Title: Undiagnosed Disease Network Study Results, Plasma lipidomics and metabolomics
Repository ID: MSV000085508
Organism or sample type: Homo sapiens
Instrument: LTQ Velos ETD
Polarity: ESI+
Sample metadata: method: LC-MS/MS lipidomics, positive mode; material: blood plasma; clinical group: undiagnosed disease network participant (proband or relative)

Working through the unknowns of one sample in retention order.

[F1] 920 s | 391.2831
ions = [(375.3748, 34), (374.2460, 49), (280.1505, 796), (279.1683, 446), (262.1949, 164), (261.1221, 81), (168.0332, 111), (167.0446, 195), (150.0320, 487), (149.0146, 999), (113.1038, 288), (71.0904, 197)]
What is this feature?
Ion formula probably C24H39O4+. A better scan would help confirm this. Some main peaks are unassigned, so the spectrum may be mixed.

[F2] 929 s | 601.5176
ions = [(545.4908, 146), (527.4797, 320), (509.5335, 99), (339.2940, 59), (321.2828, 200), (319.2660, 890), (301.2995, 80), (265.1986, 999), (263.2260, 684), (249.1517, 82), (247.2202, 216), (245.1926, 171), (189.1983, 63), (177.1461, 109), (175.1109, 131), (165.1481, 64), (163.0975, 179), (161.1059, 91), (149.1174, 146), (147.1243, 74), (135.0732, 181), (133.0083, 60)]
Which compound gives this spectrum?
Ion formula probably C39H69O4+. A better scan would help confirm this.

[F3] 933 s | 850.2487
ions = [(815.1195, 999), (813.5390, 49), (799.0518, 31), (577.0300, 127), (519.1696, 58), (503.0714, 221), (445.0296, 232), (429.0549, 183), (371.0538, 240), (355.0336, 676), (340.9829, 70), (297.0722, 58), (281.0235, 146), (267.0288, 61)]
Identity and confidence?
Reads as siloxane background ion. A better scan would help confirm this. Estimated probability 0.93.

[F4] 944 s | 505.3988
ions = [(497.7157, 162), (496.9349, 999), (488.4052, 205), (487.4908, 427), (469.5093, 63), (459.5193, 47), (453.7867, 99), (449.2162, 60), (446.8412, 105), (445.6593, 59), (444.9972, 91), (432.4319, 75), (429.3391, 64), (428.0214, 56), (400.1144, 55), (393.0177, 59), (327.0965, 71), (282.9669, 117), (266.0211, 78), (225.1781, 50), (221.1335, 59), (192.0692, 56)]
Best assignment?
Ion formula probably C30H53N2O4+. A better scan would help confirm this. Some main peaks are unassigned, so the spectrum may be mixed.

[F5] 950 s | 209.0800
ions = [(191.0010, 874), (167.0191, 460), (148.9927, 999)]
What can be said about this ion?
Ion formula probably C11H13O4+. Some main peaks are unassigned, so the spectrum may be mixed.

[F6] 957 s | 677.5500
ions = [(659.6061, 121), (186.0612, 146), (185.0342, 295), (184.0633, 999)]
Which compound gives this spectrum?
Reads as inorganic or metal-containing ion. A better scan would help confirm this. Estimated probability 0.78.

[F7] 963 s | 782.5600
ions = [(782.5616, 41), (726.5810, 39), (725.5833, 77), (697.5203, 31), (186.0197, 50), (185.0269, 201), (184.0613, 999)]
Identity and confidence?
Ion formula probably C44H79NO8P+. What was isolated is the M+2 isotope of that ion.

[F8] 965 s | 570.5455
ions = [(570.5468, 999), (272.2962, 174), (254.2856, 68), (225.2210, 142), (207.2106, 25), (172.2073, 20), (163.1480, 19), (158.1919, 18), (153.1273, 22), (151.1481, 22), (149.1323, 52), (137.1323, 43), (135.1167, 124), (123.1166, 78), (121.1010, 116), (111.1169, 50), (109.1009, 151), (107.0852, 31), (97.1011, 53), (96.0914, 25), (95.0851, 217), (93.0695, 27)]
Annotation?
Fragments with one fitting formula: 163.1480 C12H19+, 153.1273 C10H17O+, 151.1481 C11H19+, 149.1323 C11H17+, 137.1323 C10H17+, 135.1167 C10H15+, 123.1166 C9H15+, 121.1010 C9H13+, 111.1169 C8H15+, 109.1009 C8H13+, 107.0852 C8H11+, 97.1011 C7H13+, 95.0851 C7H11+, 93.0695 C7H9+.
